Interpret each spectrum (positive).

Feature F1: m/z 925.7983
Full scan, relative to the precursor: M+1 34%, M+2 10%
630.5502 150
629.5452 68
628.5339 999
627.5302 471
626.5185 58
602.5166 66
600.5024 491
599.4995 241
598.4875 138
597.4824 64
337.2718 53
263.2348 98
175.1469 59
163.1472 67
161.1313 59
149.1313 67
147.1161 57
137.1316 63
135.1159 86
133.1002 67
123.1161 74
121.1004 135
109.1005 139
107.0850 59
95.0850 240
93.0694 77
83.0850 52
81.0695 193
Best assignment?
Ion formula C59H106NO6+; adduct and structure open. The selected precursor is its M+1 isotope peak. Eluted at 14.7 min. CE 27.

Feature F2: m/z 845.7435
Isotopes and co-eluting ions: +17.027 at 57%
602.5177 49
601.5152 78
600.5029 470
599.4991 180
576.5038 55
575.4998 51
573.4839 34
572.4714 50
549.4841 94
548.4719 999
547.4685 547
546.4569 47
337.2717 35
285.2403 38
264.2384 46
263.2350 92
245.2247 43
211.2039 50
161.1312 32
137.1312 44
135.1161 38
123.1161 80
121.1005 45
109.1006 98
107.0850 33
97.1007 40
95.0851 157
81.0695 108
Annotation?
Ion formula C53H98NO6+; adduct and structure open. The selected precursor is its M+1 isotope peak. Eluted at 14.7 min. CE 27.

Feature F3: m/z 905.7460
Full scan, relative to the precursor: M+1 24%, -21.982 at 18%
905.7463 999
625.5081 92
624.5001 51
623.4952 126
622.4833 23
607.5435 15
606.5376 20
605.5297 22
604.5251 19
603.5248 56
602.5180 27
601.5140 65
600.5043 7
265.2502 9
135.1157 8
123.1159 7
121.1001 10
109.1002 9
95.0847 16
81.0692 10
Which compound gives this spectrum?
Ion formula probably C57H100NaO6+. Eluted at 14.8 min. CE 27.

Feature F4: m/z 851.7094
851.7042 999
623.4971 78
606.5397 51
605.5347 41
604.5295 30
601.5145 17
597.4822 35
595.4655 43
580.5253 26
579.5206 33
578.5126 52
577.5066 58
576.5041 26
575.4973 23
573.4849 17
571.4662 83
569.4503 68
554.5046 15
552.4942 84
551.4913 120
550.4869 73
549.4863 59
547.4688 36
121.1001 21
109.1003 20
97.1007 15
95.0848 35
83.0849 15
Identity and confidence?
Ion formula probably C53H96NaO6+. This scan alone may not settle the call. Confidence 0.85. Eluted at 14.7 min. CE 27.
Annotated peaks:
851.7042 C53H96NaO6+ precursor
623.4971 C39H68NaO4+
595.4655 C37H64NaO4+
121.1001 C9H13+
109.1003 C8H13+
97.1007 C7H13+
95.0848 C7H11+
83.0849 C6H11+

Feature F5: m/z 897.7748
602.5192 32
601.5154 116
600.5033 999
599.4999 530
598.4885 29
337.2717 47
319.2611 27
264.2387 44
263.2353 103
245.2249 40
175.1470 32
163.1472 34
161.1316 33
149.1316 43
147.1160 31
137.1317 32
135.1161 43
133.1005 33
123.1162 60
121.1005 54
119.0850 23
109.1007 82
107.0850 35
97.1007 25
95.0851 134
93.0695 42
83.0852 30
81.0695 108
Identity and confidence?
Ion formula probably C57H102NO6+. Eluted at 14.7 min. CE 27.

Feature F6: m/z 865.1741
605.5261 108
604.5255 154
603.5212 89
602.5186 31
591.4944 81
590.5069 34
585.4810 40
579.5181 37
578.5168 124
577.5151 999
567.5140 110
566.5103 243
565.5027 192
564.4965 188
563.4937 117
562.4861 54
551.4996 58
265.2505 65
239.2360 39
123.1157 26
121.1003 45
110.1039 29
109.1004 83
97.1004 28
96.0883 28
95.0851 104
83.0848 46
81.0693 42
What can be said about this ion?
Low-mass fragments fit 109.1004 C8H13+, 95.0851 C7H11+. Formula: undetermined. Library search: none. Eluted at 14.7 min. CE 27.

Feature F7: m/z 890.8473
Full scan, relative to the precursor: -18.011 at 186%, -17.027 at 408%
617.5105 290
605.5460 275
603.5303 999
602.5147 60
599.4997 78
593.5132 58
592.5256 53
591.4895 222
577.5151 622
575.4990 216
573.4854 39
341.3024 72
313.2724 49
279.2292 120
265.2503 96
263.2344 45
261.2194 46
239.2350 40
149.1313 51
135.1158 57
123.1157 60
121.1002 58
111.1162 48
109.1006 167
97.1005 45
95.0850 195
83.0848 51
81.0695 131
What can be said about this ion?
Low-mass fragments fit 149.1313 C11H17+, 135.1158 C10H15+, 123.1157 C9H15+, 121.1002 C9H13+, 109.1006 C8H13+, 95.0850 C7H11+, 83.0848 C6H11+, 81.0695 C6H9+. Formula: undetermined. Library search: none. Eluted at 14.7 min. CE 27.

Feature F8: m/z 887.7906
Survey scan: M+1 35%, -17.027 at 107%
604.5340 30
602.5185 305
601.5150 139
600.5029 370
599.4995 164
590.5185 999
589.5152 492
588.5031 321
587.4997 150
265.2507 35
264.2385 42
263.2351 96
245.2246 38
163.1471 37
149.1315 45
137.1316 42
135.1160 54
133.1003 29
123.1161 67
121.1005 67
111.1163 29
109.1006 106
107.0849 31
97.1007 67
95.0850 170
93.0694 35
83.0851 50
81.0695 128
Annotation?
Ion formula C56H104NO6+; adduct and structure open. The selected precursor is its M+1 isotope peak. Eluted at 14.7 min. CE 27.

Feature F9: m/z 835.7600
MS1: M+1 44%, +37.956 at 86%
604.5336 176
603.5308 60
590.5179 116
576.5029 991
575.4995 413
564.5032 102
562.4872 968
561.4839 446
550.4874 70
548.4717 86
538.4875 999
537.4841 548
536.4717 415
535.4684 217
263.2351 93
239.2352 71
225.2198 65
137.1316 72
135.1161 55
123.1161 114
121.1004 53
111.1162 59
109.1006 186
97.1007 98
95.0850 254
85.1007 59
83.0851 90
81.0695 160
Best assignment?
Ion formula C52H100NO6+; adduct and structure open. The selected precursor is its M+1 isotope peak. Eluted at 14.7 min. CE 27.

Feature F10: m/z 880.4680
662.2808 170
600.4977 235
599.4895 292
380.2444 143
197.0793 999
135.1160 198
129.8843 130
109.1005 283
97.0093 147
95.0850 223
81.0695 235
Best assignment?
Low-mass fragments fit 135.1160 C10H15+, 109.1005 C8H13+, 95.0850 C7H11+, 81.0695 C6H9+. Formula: undetermined. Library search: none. Eluted at 14.7 min. CE 27.

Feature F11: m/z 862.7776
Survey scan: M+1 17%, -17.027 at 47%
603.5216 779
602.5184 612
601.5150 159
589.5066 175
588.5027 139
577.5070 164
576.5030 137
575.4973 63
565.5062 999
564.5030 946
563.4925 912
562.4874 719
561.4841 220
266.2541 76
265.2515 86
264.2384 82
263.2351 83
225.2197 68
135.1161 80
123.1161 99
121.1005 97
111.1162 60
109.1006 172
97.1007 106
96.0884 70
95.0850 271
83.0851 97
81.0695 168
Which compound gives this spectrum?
Ion formula probably C54H102NO6+. The selected precursor is its M+2 isotope peak. Eluted at 14.7 min. CE 27.

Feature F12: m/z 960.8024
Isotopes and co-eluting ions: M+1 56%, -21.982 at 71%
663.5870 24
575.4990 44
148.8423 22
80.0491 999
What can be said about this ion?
Ion formula probably C62H106NO6+. Confidence 0.73. Eluted at 14.7 min. CE 27.
Annotated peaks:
575.4990 C37H67O4+

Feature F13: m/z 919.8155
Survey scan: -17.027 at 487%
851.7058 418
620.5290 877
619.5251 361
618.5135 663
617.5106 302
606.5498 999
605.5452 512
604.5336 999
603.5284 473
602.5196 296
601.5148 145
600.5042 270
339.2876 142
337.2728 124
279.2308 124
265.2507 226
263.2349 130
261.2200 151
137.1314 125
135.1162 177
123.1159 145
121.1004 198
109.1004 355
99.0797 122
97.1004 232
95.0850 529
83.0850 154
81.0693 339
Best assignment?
Ion formula C57H108NO7+; adduct and structure open. Likely class: Glycerolipids. The selected precursor is its M+1 isotope peak. Confidence 0.96. Eluted at 14.8 min. CE 27.

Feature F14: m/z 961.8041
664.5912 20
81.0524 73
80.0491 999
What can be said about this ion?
Ion formula probably C62H106NO6+. The selected precursor is its M+1 isotope peak. Confidence 0.76. Eluted at 14.6 min. CE 27.

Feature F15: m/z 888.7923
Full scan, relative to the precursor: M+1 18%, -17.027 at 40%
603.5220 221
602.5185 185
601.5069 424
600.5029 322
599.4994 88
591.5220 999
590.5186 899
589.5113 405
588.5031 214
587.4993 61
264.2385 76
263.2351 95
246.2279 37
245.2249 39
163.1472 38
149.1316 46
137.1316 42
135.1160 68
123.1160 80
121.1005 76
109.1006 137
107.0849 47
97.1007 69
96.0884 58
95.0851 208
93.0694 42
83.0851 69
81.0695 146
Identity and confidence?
Ion formula C56H104NO6+; adduct and structure open. Likely class: Glycerolipids. The selected precursor is its M+2 isotope peak. Confidence 0.90. Eluted at 14.7 min. CE 27.

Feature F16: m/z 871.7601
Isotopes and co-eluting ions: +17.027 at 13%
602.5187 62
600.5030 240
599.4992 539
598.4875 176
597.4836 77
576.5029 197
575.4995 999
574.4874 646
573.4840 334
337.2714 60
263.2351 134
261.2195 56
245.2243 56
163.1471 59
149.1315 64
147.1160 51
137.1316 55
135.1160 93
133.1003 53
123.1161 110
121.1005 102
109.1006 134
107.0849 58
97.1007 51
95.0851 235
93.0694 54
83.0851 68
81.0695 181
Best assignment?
Ion formula probably C55H100NO6+. Eluted at 14.7 min. CE 27.

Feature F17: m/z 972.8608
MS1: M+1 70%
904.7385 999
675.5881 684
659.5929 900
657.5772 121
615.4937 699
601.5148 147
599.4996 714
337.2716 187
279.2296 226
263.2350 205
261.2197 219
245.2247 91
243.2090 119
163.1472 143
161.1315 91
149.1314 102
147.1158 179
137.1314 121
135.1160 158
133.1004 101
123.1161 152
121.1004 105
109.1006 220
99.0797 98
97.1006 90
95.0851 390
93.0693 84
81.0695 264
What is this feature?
Ion formula C61H114NO7+; adduct and structure open. Likely class: Glycerolipids. Confidence 0.93. Eluted at 14.7 min. CE 27.
Annotated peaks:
675.5881 C43H79O5+
659.5929 C43H79O4+
657.5772 C43H77O4+
615.4937 C39H67O5+
601.5148 C39H69O4+
599.4996 C39H67O4+
337.2716 C21H37O3+
279.2296 C18H31O2+
263.2350 C18H31O+
261.2197 C18H29O+
245.2247 C18H29+
243.2090 C18H27+
163.1472 C12H19+
161.1315 C12H17+
149.1314 C11H17+
147.1158 C11H15+
137.1314 C10H17+
135.1160 C10H15+
133.1004 C10H13+
123.1161 C9H15+
121.1004 C9H13+
109.1006 C8H13+
99.0797 C6H11O+
97.1006 C7H13+
95.0851 C7H11+
93.0693 C7H9+
81.0695 C6H9+

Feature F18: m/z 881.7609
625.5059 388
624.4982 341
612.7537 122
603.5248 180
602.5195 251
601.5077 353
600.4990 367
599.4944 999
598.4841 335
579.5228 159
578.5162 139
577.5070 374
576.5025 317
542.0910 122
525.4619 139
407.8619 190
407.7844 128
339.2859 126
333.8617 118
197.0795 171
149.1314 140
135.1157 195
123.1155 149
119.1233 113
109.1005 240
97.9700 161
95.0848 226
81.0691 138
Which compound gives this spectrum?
Ion formula probably C57H101O6+. Eluted at 14.8 min. CE 27.

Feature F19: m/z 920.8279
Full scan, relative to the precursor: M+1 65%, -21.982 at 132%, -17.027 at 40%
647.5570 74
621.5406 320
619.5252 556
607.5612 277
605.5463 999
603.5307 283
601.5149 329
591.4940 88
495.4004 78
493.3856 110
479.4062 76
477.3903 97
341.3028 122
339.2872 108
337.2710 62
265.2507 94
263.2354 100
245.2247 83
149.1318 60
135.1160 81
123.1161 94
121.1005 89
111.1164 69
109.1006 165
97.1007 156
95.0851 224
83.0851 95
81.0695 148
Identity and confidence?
Ion formula probably C57H110NO7+. Eluted at 14.7 min. CE 27.
Annotated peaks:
647.5570 C41H75O5+
621.5406 C39H73O5+
619.5252 C39H71O5+
607.5612 C39H75O4+
605.5463 C39H73O4+
603.5307 C39H71O4+
591.4940 C37H67O5+
495.4004 C30H55O5+
493.3856 C30H53O5+
479.4062 C30H55O4+
477.3903 C30H53O4+
341.3028 C21H41O3+
339.2872 C21H39O3+
337.2710 C21H37O3+
265.2507 C18H33O+
263.2354 C18H31O+
245.2247 C18H29+
149.1318 C11H17+
135.1160 C10H15+
123.1161 C9H15+
121.1005 C9H13+
111.1164 C8H15+
109.1006 C8H13+
97.1007 C7H13+
95.0851 C7H11+
83.0851 C6H11+
81.0695 C6H9+

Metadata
Source: Helicoverpa armigera
MS platform: Thermo Fusion Tribrid Orbitrap
This injection: treatment: artificial diet (control); material: whole larvae; method: positive mode; medium: artificial diet; time: mid response (12-24 h); sample source: Mid
Data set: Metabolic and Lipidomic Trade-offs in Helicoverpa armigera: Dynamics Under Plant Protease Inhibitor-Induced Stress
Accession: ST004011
